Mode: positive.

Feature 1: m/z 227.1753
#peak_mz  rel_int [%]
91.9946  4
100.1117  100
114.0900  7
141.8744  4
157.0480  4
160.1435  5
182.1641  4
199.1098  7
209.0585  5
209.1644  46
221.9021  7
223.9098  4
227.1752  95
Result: Likely formula C12H22N2O2 ([M+H]+, ion C12H23N2O2+). A better scan would help confirm this. Observed at 2.0 min.
Possible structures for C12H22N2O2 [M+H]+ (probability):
  1,8-diazacyclotetradeca-7,14-diene-7,14-diol, OC1=NCCCCCC(O)=NCCCCC1 38%
  1,8-diazacyclotetradecane-2,7-dione, O=C1CCCCC(=O)NCCCCCCN1 10%
  6-(3,4,5,6-tetrahydro-2H-azepin-7-ylamino)hexanoic acid, O=C(O)CCCCCNC1=NCCCCC1 5%
  other 47%
Peak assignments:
  100.1117 C6H14N+
  209.1644 C12H21N2O+ (loss of H2O)
  227.1752 precursor

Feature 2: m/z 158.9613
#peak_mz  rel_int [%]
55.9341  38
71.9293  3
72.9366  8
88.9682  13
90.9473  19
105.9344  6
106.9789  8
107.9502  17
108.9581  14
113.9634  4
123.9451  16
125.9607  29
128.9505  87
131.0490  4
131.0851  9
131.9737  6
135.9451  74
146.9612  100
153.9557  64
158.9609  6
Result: Reads as inorganic or metal-containing ion. Observed at 2.1 min.

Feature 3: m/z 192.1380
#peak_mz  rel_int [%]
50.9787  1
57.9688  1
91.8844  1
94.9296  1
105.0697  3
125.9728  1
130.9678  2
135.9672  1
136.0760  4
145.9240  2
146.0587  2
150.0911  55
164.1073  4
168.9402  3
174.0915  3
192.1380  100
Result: Best ion formula, uncertain: C12H18NO+. This ion alone may not settle the call. Observed at 2.1 min.
Peak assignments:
  105.0697 C8H9+ (loss of C4H9NO)
  136.0760 C8H10NO+ (loss of C4H8)
  150.0911 C9H12NO+ (loss of C3H6)
  164.1073 C10H14NO+ (loss of C2H4)
  192.1380 precursor

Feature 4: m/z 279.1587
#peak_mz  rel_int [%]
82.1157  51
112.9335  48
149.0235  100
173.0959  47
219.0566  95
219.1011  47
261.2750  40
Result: Likely formula C16H22O4 ([M+H]+, ion C16H23O4+). Observed at 2.1 min.

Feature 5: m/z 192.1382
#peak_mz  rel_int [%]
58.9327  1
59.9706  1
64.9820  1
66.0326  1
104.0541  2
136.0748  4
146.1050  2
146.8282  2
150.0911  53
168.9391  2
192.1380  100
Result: Best ion formula, uncertain: C12H18NO+. This ion alone may not settle the call. Observed at 2.1 min.
Peak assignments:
  136.0748 C8H10NO+ (loss of C4H8)
  150.0911 C9H12NO+ (loss of C3H6)
  192.1380 precursor

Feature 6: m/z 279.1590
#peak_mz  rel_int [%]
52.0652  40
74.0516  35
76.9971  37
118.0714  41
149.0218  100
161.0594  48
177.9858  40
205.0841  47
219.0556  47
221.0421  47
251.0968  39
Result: Best ion formula, uncertain: C16H23O4+. Observed at 2.1 min.

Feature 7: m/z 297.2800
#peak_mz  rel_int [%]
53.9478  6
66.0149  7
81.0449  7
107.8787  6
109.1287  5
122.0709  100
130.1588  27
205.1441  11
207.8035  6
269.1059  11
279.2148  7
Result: By mass alone: 81.0449 C4H5N2+. No confident formula. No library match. Observed at 2.2 min.

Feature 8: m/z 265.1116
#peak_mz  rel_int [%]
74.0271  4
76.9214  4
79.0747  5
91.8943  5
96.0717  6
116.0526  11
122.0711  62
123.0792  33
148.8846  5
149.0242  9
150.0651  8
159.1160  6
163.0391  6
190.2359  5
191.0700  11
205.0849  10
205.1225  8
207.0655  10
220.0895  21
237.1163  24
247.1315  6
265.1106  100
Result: Best ion formula, uncertain: C12H17N4OS+. A better scan would help confirm this. Observed at 2.2 min.
Peak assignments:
  116.0526 C5H10NS+
  122.0711 C6H8N3+
  123.0792 C6H9N3+•
  150.0651 C7H8N3O+
  220.0895 C11H14N3S+ (loss of CH3NO)
  237.1163 C11H17N4S+ (loss of CO)
  265.1106 precursor

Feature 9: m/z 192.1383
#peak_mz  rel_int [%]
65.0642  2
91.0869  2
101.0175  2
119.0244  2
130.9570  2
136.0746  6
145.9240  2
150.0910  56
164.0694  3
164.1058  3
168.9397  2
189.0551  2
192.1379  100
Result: Best ion formula, uncertain: C12H18NO+. This ion alone may not settle the call. Observed at 2.3 min.
Peak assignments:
  136.0746 C8H10NO+ (loss of C4H8)
  150.0910 C9H12NO+ (loss of C3H6)
  164.1058 C10H14NO+ (loss of C2H4)
  192.1379 precursor

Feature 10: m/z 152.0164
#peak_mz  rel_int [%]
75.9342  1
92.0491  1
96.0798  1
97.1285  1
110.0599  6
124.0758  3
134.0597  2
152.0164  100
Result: Best ion formula, uncertain: C7H6NOS+. Observed at 2.3 min.

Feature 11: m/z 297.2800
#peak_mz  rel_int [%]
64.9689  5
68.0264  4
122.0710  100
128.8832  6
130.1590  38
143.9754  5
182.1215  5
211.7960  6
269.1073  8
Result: No confident formula. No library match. Observed at 2.4 min.

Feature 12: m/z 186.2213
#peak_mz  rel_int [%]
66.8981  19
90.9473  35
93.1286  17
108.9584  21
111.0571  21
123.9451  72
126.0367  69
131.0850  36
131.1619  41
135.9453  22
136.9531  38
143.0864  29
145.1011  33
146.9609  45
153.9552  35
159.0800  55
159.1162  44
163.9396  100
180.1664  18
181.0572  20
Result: Best ion formula, uncertain: C12H28N+. A better scan would help confirm this. Much of the strong signal is not assigned to this ion. Observed at 2.4 min.

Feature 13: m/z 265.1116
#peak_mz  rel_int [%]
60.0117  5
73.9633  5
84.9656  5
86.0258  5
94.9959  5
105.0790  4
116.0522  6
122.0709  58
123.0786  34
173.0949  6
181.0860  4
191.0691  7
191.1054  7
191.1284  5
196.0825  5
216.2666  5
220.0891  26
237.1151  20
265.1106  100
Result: Best ion formula, uncertain: C12H17N4OS+. Observed at 2.4 min.
Peak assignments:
  116.0522 C5H10NS+
  122.0709 C6H8N3+
  123.0786 C6H9N3+•
  191.1054 C10H13N3O+•
  191.1284 C10H15N4+ (loss of C2H2OS)
  220.0891 C11H14N3S+ (loss of CH3NO)
  265.1106 precursor

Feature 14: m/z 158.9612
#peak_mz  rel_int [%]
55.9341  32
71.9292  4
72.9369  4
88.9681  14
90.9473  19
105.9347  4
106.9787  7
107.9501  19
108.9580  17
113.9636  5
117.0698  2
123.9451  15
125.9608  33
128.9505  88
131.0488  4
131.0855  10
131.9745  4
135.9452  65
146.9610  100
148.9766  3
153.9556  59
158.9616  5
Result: Reads as inorganic or metal-containing ion. Observed at 2.4 min.

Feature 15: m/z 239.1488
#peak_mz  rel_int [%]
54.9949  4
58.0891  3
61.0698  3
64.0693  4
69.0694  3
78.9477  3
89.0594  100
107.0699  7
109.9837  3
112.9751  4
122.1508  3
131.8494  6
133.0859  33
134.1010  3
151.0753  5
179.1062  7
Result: [M+H]+ of C10H22O6, probably pentaethylene glycol, OCCOCCOCCOCCOCCO. Likely class: Organooxygen compounds. Observed at 2.4 min.
Possible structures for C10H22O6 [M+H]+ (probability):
  pentaethylene glycol, OCCOCCOCCOCCOCCO 86%
  other 14%
Peak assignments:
  89.0594 C4H9O2+
  107.0699 C4H11O3+
  133.0859 C6H13O3+
  151.0753 C9H11O2+ (loss of CH12O4)

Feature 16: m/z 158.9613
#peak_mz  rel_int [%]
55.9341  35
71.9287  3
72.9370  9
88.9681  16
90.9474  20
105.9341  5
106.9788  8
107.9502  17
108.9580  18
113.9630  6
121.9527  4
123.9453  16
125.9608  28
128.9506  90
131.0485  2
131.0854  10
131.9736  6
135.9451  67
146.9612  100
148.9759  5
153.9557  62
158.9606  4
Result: Reads as inorganic or metal-containing ion. Observed at 2.5 min.

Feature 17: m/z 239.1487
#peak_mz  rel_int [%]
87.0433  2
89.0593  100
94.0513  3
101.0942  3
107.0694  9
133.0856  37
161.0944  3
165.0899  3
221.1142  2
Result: [M+H]+ of C10H22O6, probably pentaethylene glycol, OCCOCCOCCOCCOCCO. Likely class: Organooxygen compounds. Observed at 2.5 min.
Possible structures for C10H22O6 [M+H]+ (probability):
  pentaethylene glycol, OCCOCCOCCOCCOCCO 89%
  other 11%
Peak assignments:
  89.0593 C4H9O2+
  107.0694 C4H11O3+
  133.0856 C6H13O3+

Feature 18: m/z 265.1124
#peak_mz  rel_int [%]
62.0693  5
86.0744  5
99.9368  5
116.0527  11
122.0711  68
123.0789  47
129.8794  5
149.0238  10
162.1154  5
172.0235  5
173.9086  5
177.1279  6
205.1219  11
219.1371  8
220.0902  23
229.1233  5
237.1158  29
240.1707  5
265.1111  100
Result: Best ion formula, uncertain: C12H17N4OS+. Observed at 2.5 min.
Peak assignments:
  116.0527 C5H10NS+
  122.0711 C6H8N3+
  123.0789 C6H9N3+•
  219.1371 C12H17N3O+•
  220.0902 C11H14N3S+ (loss of CH3NO)
  237.1158 C11H17N4S+ (loss of CO)
  265.1111 precursor

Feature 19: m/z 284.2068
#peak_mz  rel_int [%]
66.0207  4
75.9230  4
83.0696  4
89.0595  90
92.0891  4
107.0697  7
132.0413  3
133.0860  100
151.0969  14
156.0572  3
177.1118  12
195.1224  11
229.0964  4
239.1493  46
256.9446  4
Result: Tentatively 3,6,9,12,15-Pentaoxaheptadecan-1-ol, CCOCCOCCOCCOCCOCCO (C12H26O6, [M+NH4]+). Likely class: Organooxygen compounds. Observed at 2.6 min.
Possible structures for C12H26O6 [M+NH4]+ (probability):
  3,6,9,12,15-Pentaoxaheptadecan-1-ol, CCOCCOCCOCCOCCOCCO 54%
  other 46%
Peak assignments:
  89.0595 C4H9O2+
  107.0697 C4H11O3+
  133.0860 C6H13O3+
  151.0969 C6H15O4+
  195.1224 C8H19O5+ (loss of C4H11NO)
  239.1493 C10H23O6+ (loss of C2H7N)

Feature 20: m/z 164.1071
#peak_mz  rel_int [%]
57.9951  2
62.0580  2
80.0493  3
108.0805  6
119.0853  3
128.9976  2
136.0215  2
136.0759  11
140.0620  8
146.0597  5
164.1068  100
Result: Likely formula C10H13NO ([M+H]+, ion C10H14NO+). Observed at 2.6 min.
Peak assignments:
  80.0493 C5H6N+ (loss of C5H8O)
  108.0805 C7H10N+ (loss of C3H4O)
  119.0853 C9H11+ (loss of CH3NO)
  136.0759 C8H10NO+ (loss of C2H4)
  164.1068 precursor

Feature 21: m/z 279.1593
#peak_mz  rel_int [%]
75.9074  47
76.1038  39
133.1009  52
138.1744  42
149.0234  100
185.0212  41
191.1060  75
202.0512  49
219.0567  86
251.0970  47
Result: Likely formula C16H22O4 ([M+H]+, ion C16H23O4+). Observed at 2.7 min.

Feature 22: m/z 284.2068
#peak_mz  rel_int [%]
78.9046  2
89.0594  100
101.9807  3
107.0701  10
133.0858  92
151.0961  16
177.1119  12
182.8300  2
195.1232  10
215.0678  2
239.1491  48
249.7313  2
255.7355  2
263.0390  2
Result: Tentatively 3,6,9,12,15-Pentaoxaheptadecan-1-ol, CCOCCOCCOCCOCCOCCO (C12H26O6, [M+NH4]+). Likely class: Organooxygen compounds. Observed at 2.7 min.
Possible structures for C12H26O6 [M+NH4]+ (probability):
  3,6,9,12,15-Pentaoxaheptadecan-1-ol, CCOCCOCCOCCOCCOCCO 54%
  other 46%
Peak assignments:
  89.0594 C4H9O2+
  107.0701 C4H11O3+
  133.0858 C6H13O3+
  151.0961 C6H15O4+
  195.1232 C8H19O5+ (loss of C4H11NO)
  239.1491 C10H23O6+ (loss of C2H7N)

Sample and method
Source given for the study: environmental samples
Acquired on: Q Exactive
Preparation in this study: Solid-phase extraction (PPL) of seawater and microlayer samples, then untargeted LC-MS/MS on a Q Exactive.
Sample: extract: solid-phase extraction (PPL); material: filter; setting: seaspray mesocosm
Study: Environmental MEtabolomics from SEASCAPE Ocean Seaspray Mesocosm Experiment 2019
